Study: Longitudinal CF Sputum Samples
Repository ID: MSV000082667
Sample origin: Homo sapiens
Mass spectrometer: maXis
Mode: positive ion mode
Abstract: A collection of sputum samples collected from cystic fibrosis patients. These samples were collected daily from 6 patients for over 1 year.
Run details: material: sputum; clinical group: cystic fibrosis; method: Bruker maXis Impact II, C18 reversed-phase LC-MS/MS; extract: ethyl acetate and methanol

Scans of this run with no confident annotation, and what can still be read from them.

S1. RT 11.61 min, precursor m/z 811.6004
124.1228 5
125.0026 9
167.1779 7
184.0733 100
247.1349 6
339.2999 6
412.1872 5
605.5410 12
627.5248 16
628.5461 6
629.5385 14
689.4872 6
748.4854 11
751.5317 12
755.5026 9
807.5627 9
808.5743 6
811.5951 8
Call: A weak lead: PC 38:4, C46H84NO8P, [M+H]+. What was isolated is the M+1 isotope of that ion. Confidence 0.52.

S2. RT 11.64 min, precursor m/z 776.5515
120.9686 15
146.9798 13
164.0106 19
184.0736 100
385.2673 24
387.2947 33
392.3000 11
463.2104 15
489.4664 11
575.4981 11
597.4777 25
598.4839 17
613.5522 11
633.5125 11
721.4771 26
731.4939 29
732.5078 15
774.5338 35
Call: Ion formula probably C45H79NO7P+.
Peaks:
  120.9686 C2H2O4P+
  164.0106 C4H7NO4P+
  184.0736 C5H15NO4P+
  463.2104 C24H34NO6P+•
  489.4664 C33H61O2+
  613.5522 C41H73O3+ (C4H6NO4P lost)
  732.5078 C43H73O7P+•

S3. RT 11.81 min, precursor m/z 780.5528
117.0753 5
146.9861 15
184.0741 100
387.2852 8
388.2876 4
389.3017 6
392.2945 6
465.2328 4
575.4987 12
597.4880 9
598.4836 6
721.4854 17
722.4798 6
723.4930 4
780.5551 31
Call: Ion formula probably C42H80NNaO8P+. Confidence 0.62.
Peaks:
  387.2852 C23H40NaO3+
  389.3017 C23H42NaO3+
  723.4930 C39H73NaO8P+ (C3H7N lost)
  780.5551 C42H80NNaO8P+ precursor

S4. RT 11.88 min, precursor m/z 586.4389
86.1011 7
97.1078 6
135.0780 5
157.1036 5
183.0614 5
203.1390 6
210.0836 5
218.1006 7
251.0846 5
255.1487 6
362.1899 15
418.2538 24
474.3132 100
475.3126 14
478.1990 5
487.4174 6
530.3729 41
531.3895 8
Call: Ion formula probably C36H61NO3P+. A better scan would help confirm this. Confidence 0.74.
Peaks:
  362.1899 C20H29NO3P+
  474.3132 C28H45NO3P+ (C8H16 lost)

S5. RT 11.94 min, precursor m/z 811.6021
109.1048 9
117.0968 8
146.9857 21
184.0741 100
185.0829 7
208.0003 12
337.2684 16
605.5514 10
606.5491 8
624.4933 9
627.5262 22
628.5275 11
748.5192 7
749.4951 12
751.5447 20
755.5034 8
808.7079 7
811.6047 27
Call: A weak lead: PC 38:4, C46H84NO8P, [M+H]+. What was isolated is the M+1 isotope of that ion. Confidence 0.61.

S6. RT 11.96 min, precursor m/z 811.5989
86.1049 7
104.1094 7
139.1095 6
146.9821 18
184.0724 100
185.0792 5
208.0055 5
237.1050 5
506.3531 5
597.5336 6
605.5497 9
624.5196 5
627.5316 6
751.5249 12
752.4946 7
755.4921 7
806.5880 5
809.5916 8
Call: A weak lead: PC 38:4, C46H84NO8P, [M+H]+. What was isolated is the M+1 isotope of that ion. Confidence 0.59.

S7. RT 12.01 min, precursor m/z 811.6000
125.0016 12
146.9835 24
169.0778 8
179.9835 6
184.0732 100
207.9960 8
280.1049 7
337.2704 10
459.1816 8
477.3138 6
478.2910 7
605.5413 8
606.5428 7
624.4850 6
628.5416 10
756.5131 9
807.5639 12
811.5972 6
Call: A weak lead: PC 38:4, C46H84NO8P, [M+H]+. What was isolated is the M+1 isotope of that ion. Confidence 0.69.

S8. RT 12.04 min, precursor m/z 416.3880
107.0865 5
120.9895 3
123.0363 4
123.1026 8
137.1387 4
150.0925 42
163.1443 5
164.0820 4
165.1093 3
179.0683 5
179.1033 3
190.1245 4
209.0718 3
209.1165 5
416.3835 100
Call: Fragments with one fitting formula: 163.1443 C7H19N2O2+, 107.0865 C8H11+.

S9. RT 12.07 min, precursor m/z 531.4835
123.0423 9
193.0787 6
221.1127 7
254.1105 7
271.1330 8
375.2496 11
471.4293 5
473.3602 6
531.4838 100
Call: Ion formula probably C32H64N2NaO2+. Another ion of the same compound would help confirm this.

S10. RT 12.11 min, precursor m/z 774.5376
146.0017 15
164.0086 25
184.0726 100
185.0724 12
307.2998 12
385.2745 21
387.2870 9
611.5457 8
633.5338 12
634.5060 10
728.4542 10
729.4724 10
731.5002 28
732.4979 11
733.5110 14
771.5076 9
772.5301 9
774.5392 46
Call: Ion formula probably C45H77NO7P+. A better scan would help confirm this. Confidence 0.82.
Peaks:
  184.0726 C5H15NO4P+
  307.2998 C21H39O+
  385.2745 C25H37O3+
  731.5002 C43H72O7P+ (C2H5N lost)
  732.4979 C42H71NO7P+ (C3H6 lost)
  774.5392 C45H77NO7P+ precursor

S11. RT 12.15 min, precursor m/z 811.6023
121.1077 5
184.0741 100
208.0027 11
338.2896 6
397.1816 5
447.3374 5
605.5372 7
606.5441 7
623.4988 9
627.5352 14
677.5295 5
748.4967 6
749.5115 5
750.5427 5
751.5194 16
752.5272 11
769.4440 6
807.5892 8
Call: A weak lead: PC 38:4, C46H84NO8P, [M+H]+. What was isolated is the M+1 isotope of that ion. Confidence 0.67.

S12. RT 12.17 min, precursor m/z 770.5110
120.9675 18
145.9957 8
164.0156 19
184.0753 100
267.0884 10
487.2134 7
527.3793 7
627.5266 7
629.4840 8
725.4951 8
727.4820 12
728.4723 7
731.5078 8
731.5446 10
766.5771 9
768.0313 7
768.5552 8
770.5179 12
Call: Ion formula probably C43H74NNaO7P+. Another ion of the same compound would help confirm this. Confidence 0.69.
Peaks:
  184.0753 C12H10NO+
  770.5179 C43H74NNaO7P+ precursor

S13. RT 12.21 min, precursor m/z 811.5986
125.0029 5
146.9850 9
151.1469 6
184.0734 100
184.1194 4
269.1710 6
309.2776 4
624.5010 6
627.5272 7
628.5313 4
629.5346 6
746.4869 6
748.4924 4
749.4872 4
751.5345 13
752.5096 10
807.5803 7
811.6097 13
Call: A weak lead: PC 38:4, C46H84NO8P, [M+H]+. What was isolated is the M+1 isotope of that ion. Confidence 0.66.

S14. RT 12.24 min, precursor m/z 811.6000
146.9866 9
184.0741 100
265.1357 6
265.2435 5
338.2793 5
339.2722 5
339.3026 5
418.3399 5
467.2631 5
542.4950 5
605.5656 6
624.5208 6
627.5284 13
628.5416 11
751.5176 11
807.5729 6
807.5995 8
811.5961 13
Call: A weak lead: PC 38:4, C46H84NO8P, [M+H]+. What was isolated is the M+1 isotope of that ion. Confidence 0.52.

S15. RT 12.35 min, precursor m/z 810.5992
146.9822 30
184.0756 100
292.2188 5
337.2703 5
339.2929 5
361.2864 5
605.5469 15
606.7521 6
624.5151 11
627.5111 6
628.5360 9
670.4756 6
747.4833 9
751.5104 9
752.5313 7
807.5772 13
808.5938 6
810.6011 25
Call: Probably PC 38:4, C46H84NO8P, as [M+H]+. Confidence 0.85.
Peaks:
  184.0756 C12H10NO+
  361.2864 C20H42O3P+
  624.5151 C37H71NO4P+ (C9H14O4 lost)

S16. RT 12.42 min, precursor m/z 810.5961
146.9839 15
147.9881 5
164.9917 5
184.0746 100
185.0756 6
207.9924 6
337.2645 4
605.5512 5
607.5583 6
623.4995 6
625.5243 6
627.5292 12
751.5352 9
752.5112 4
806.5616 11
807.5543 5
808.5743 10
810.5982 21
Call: Ion formula probably C46H85NO8P+.

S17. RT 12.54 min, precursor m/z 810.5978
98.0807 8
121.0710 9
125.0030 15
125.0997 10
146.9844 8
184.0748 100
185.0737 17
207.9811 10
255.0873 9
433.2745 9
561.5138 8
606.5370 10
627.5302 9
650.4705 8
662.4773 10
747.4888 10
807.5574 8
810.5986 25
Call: Probably PC 38:4, C46H84NO8P, as [M+H]+. Confidence 0.83.
Peaks:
  146.9844 C4H4O4P+
  184.0748 C12H10NO+
  433.2745 C29H37O3+
  662.4773 C35H69NO8P+ (C11H16 lost)
  810.5986 C46H85NO8P+ precursor

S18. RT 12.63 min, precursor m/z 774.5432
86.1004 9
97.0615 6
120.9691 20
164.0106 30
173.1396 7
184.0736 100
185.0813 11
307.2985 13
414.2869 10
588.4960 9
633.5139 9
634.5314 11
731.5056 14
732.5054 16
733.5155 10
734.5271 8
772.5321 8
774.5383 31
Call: Ion formula probably C45H77NO7P+. A better scan would help confirm this. Confidence 0.82.
Peaks:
  120.9691 C2H2O4P+
  164.0106 C4H7NO4P+
  184.0736 C5H15NO4P+
  185.0813 C9H13O4+
  307.2985 C21H39O+
  634.5314 C39H73NO3P+ (C6H4O4 lost)
  732.5054 C43H73O7P+•
  733.5155 C43H74O7P+ (C2H3N lost)

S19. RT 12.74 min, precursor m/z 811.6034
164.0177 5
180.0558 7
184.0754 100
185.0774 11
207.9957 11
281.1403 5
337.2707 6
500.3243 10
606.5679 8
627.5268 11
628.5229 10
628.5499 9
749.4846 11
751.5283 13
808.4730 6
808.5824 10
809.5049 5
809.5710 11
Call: A weak lead: PC 38:4, C46H84NO8P, [M+H]+. What was isolated is the M+1 isotope of that ion. Confidence 0.59.

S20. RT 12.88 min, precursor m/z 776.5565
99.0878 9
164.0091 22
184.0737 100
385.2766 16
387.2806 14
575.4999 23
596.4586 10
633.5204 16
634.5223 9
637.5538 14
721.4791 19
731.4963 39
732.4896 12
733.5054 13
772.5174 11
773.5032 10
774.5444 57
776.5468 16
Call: Ion formula probably C45H79NO7P+.

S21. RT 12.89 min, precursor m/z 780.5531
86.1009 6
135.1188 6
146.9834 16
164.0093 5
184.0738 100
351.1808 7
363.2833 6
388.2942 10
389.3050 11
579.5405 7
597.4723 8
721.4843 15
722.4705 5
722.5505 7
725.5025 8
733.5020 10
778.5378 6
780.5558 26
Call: C44H79NO8P+; most likely C44H78NO8P as [M+H]+. No structure assigned. Confidence 0.95.
Peaks:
  146.9834 C4H4O4P+
  184.0738 C5H15NO4P+
  389.3050 C25H41O3+
  721.4843 C41H70O8P+ (C3H9N lost)
  722.5505 C42H77NO6P+ (C2H2O2 lost)
  780.5558 C44H79NO8P+ precursor

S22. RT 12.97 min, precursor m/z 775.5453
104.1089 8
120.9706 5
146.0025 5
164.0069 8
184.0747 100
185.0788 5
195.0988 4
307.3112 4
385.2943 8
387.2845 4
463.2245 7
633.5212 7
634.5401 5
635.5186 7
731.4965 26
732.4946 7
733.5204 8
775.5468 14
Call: Ion formula probably C45H77NO7P+. What was isolated is the M+1 isotope of that ion. Confidence 0.86.

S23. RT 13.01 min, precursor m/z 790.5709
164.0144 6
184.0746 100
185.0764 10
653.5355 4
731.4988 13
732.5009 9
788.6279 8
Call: Ion formula probably C46H81NO7P+. A better scan would help confirm this.

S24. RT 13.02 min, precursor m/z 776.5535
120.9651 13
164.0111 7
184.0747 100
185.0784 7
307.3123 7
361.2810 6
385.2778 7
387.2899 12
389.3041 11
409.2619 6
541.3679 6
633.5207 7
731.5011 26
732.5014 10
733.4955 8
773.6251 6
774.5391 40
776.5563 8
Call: Ion formula probably C45H79NO7P+.

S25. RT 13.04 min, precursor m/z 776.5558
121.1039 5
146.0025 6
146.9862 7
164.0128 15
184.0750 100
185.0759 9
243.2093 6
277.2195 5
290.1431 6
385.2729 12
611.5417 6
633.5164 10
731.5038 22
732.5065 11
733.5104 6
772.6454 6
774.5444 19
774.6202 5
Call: Ion formula probably C45H79NO7P+. Confidence 0.74.
Peaks:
  184.0750 C12H10NO+
  611.5417 C41H71O3+ (C4H8NO4P lost)
  731.5038 C43H72O7P+ (C2H7N lost)
  732.5065 C43H73O7P+•
